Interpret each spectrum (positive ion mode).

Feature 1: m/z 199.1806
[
93.070;20 [C7H9+ loss of C4H14N2O]
100.076;13 [C5H10NO+ loss of C6H13N]
105.070;18 [C8H9+ loss of C3H14N2O]
107.086;97 [C8H11+ loss of C3H12N2O]
109.065;25 [C7H9O+ loss of C4H14N2]
121.101;100 [C9H13+ loss of C2H10N2O]
149.096;80
167.107;24
181.122;18
199.180;16 [C11H23N2O+ (precursor)]
]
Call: Ion C11H23N2O+, likely [M+H]+ of C11H22N2O; structure open. RT 451 s.

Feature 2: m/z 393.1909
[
157.102;28 [C12H13+]
171.117;27 [C13H15+]
173.096;29 [C12H13O+]
255.139;29 [C17H19O2+ loss of C4H10O5]
297.148;30 [C19H21O3+ loss of C2H8O4]
315.159;33 [C19H23O4+ loss of C2H6O3]
359.030;37
361.166;35 [C20H25O6+ loss of CH4O]
375.180;28 [C21H27O6+ loss of H2O]
393.189;100 [C21H29O7+ (precursor)]
]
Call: Ion C21H29O7+, likely [M+H]+ of C21H28O7; structure open. RT 455 s.

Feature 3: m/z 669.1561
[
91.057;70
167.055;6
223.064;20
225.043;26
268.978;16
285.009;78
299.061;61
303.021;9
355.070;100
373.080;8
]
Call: Likely siloxane background ion. RT 701 s.

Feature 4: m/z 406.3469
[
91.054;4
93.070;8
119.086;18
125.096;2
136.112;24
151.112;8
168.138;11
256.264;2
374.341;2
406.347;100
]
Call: Low-mass fragments fit 168.138 C10H18NO+, 151.112 C10H15O+, 136.112 C9H14N+, 125.096 C8H13O+, 119.086 C9H11+, 93.070 C7H9+, 91.054 C7H7+. Commonly read as 91.054 (benzyl or tropylium), though other structures fit. No confident formula. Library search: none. RT 726 s.

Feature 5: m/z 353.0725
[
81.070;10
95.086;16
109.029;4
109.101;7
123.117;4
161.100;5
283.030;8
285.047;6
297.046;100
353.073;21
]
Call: Low-mass fragments fit 109.101 C8H13+, 95.086 C7H11+, 81.070 C6H9+. Candidate ion formulas, none certain: C16H18ClN2O3S+, score 0.46; C13H13N4O8+, score 0.36. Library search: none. RT 691 s.

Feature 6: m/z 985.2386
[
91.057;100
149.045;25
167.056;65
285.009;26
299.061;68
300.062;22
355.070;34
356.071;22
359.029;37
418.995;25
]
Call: Likely siloxane background ion. RT 694 s.

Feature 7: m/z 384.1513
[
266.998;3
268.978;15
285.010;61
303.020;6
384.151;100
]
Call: Likely siloxane background ion. RT 495 s.

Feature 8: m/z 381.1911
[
107.086;45 [C8H11+]
115.075;50 [C6H11O2+]
121.040;80
133.101;46 [C10H13+]
173.096;39 [C12H13O+]
271.131;46
303.157;40
349.124;41
363.186;100
381.191;96 [C20H29O7+ (precursor)]
]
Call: Best ion formula, uncertain: C20H29O7+. RT 444 s.

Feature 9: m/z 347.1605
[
129.018;9 [C5H5O4+]
135.081;7 [C9H11O+]
227.118;9 [C14H15N2O+ loss of C4H8O4]
241.097;17 [C14H13N2O2+ loss of C4H10O3]
255.113;100 [C15H15N2O2+ loss of C3H8O3]
283.108;84 [C16H15N2O3+ loss of C2H8O2]
283.168;7
301.117;10 [C16H17N2O4+ loss of C2H6O]
315.133;35
329.175;12
]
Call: Ion C18H23N2O5+, likely [M+H]+ of C18H22N2O5; structure open. RT 431 s.

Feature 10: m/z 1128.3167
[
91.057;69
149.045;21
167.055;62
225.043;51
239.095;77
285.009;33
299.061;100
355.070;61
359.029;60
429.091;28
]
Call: Likely siloxane background ion. RT 752 s.

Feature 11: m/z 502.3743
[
85.101;21 [C6H13+]
89.060;100
121.065;64 [C8H9O+]
133.086;67
165.091;45 [C10H13O2+]
177.113;19
209.117;18 [C12H17O3+]
291.232;37
359.207;42 [C18H31O7+ loss of C9H21N]
485.348;23 [C27H49O7+ loss of NH3]
]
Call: [M+NH4]+ of C27H48O7; a weak lead is CCCCCCCCCc1ccc(OCCOCCOCCOCCOCCOCCO)cc1 or something close to it. Class: Benzene and substituted derivatives. RT 643 s.
Chance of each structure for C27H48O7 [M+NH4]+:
- CCCCCCC(C)(C)c1ccc(OCCOCCOCCOCCOCCOCCO)cc1: 0.21
- CCCCCCCCCc1ccc(OCCOCCOCCOCCOCCOCCO)cc1: 0.14
- not listed: 0.65

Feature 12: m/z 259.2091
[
77.006;11 [C2H5OS+ loss of C13H26]
81.070;4 [C6H9+ loss of C9H22OS]
83.086;12 [C6H11+ loss of C9H20OS]
85.101;4 [C6H13+ loss of C9H18OS]
87.026;3 [C4H7S+ loss of C11H24O]
91.021;4 [C3H7OS+ loss of C12H24]
97.101;10 [C7H13+ loss of C8H18OS]
111.117;3 [C8H15+ loss of C7H16OS]
129.018;14
259.209;100 [C15H31OS+ (precursor)]
]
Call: Ion C15H31OS+, likely [M+H]+ of C15H30OS; structure open. RT 630 s.

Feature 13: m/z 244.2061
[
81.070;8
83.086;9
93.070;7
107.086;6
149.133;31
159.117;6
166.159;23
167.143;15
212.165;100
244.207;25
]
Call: Precursor loses C6H6 to 166.159. Low-mass fragments fit 166.159 C11H20N+, 159.117 C12H15+, 149.133 C11H17+, 107.086 C8H11+, 93.070 C7H9+, 83.086 C6H11+, 81.070 C6H9+. No confident formula. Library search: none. RT 495 s.

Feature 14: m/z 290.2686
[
81.070;4 [C6H9+]
88.076;18 [C4H10NO+]
95.085;6 [C7H11+ loss of C9H25NO3]
118.086;10 [C5H12NO2+ loss of C11H24O]
122.081;15 [C4H12NO3+ loss of C12H24]
209.117;7
241.144;5
242.248;100 [C15H32NO+ loss of CH4O2]
272.234;7
275.167;4
]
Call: Ion C16H36NO3+, likely [M+H]+ of C16H35NO3; structure open. Class: Organonitrogen compounds. RT 530 s.
Chance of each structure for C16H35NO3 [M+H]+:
- N,N-bis(2-hydroxyethyl)dodecan-1-amine oxide, CCCCCCCCCCCC[N+]([O-])(CCO)CCO: 0.46
- not listed: 0.54

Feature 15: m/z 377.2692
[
85.065;14 [C5H9O+]
95.085;9 [C7H11+]
107.086;10 [C8H11+]
135.117;32 [C10H15+]
153.128;24 [C10H17O+]
191.107;40 [C12H15O2+ loss of C11H22O2]
231.159;40 [C12H23O4+ loss of C11H14]
261.185;100 [C17H25O2+ loss of C6H12O2]
345.243;66 [C22H33O3+ loss of CH4O]
377.272;23 [C23H37O4+ (precursor)]
]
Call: Ion C23H37O4+, likely [M+H]+ of C23H36O4; structure open. RT 688 s.

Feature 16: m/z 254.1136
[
162.030;4
180.040;34 [C7H6N3O3+ loss of C4H10O]
208.072;100 [C9H10N3O3+ loss of C2H6O]
226.082;2
254.115;23 [C11H16N3O4+ (precursor)]
]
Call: Ion C11H16N3O4+, likely [M+H]+ of C11H15N3O4; structure open. RT 438 s.
Chance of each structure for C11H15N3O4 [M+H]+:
- diethyl 2-[(1H-pyrazol-5-ylamino)methylidene]propanedioate, CCOC(=O)C(=CNc1ccn[nH]1)C(=O)OCC: 0.06
- diethyl 2,6-diaminopyridine-3,5-dicarboxylate, CCOC(=O)c1cc(C(=O)OCC)c(N)nc1N: 0.05
- not listed: 0.89

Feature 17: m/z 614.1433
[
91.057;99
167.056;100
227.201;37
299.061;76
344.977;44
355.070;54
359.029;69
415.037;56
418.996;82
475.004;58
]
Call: Likely siloxane background ion. RT 675 s.

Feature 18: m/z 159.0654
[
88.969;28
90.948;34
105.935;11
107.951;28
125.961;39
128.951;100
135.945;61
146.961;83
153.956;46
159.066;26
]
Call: Likely inorganic or metal-containing ion. RT 798 s.

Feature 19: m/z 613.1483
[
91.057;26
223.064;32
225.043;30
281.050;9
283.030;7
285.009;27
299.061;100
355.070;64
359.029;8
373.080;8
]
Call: Likely siloxane background ion. RT 659 s.

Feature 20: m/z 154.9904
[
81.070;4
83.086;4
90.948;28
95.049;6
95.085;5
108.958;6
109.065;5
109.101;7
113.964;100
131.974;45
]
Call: Likely iron adduct ion: FeC4H7N2O+. RT 811 s.

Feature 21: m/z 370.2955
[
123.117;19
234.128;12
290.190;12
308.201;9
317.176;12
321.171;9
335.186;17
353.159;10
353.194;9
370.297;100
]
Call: Low-mass fragments fit 123.117 C9H15+. No confident formula. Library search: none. RT 458 s.

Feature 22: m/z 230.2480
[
77.006;2
96.089;2
109.101;3 [C8H13+ loss of C6H19NO]
110.105;3
124.120;3
130.123;5 [C7H16NO+ loss of C7H16]
180.183;2
198.149;2
212.238;8 [C14H30N+ loss of H2O]
230.248;100 [C14H32NO+ (precursor)]
]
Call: Best ion formula, uncertain: C14H32NO+. This spectrum alone may not be enough to confirm it. RT 525 s.

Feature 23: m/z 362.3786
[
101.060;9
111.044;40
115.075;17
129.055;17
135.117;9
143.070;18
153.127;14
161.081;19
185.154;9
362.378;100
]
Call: Low-mass fragments fit 153.127 C10H17O+, 143.070 C7H11O3+, 135.117 C10H15+, 129.055 C6H9O3+, 115.075 C6H11O2+, 111.044 C6H7O2+, 101.060 C5H9O2+. No confident formula. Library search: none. RT 624 s.

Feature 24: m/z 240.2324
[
81.070;2 [C6H9+ loss of C9H21NO]
83.086;1 [C6H11+ loss of C9H19NO]
95.086;4 [C7H11+ loss of C8H19NO]
97.101;2 [C7H13+ loss of C8H17NO]
107.085;1 [C8H11+ loss of C7H19NO]
109.101;3 [C8H13+ loss of C7H17NO]
123.117;1 [C9H15+ loss of C6H15NO]
183.174;3 [C12H23O+ loss of C3H7N]
190.167;3
240.232;100 [C15H30NO+ (precursor)]
]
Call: Best ion formula, uncertain: C15H30NO+. RT 513 s.

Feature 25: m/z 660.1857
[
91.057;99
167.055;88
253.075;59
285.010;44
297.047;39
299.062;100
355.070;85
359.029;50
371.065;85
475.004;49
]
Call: Likely siloxane background ion. RT 669 s.

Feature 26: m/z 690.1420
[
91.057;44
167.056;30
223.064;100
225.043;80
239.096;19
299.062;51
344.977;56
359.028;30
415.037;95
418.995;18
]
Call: Likely siloxane background ion. RT 667 s.

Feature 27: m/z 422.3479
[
81.070;14 [C6H9+]
89.060;21
95.086;36 [C7H11+]
97.101;15 [C7H13+]
117.055;38 [C5H9O3+]
123.080;32 [C8H11O+]
126.092;11
140.107;97
158.118;100 [C8H16NO2+]
195.123;10 [C8H19O5+]
]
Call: Best ion formula, uncertain: C22H48NO6+. RT 681 s.

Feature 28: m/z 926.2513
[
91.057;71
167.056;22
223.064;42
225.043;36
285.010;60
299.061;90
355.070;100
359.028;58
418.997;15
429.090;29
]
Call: Likely siloxane background ion. RT 772 s.

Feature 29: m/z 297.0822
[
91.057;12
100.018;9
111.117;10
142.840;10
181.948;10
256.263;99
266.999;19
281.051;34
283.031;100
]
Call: Likely metal adduct ion. RT 679 s.

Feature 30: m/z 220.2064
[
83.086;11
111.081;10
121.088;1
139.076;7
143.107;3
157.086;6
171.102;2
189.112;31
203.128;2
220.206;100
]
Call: Low-mass fragments fit 83.086 C6H11+. No confident formula. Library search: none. RT 490 s.

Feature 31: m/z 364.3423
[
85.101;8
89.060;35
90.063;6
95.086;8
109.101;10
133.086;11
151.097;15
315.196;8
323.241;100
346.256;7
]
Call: Best ion formula, uncertain: C20H46NO4+. RT 655 s.

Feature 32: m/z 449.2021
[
87.044;92 [C4H7O2+]
95.049;31 [C6H7O+]
99.044;33 [C5H7O2+]
107.085;27 [C8H11+]
123.080;32 [C8H11O+]
133.101;32 [C10H13+]
135.081;31 [C9H11O+]
155.070;100 [C8H11O3+]
157.102;30 [C12H13+]
173.081;31 [C8H13O4+]
]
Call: [M+H]+ of C20H32O11; a weak lead is CC(O)CC(=O)OC(C)CC(=O)OC(C)CC(=O)OC(C)CC(=O)OC(C)CC(=O)O or something close to it. Class: Carboxylic acids and derivatives. RT 435 s.
Chance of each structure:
- CC(O)CC(=O)OC(C)CC(=O)OC(C)CC(=O)OC(C)CC(=O)OC(C)CC(=O)O as [M+H]+: 0.27
- CC(O)CC(=O)OCC(OC(=O)CC(C)O)C(COC(=O)CC(C)O)OC(=O)CC(C)O as [M+H-H2O]+: 0.04
- not listed: 0.69

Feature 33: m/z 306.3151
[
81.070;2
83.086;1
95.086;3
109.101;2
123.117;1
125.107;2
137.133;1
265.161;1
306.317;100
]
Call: Low-mass fragments fit 137.133 C10H17+, 123.117 C9H15+, 109.101 C8H13+, 95.086 C7H11+, 83.086 C6H11+, 81.070 C6H9+. No confident formula. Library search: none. RT 577 s.

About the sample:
Organism listed for the study: Coral reef
Preparation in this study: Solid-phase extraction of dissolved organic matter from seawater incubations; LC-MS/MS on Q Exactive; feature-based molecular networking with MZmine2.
Sample metadata: setting: coral reef, Mo'orea (mesocosm incubation); material: seawater exudate (dissolved organic matter)
Dataset: IIN - Coral Reef Metabolites Moorea
Keywords: GNPS, iin, coral reef, Moorea
MassIVE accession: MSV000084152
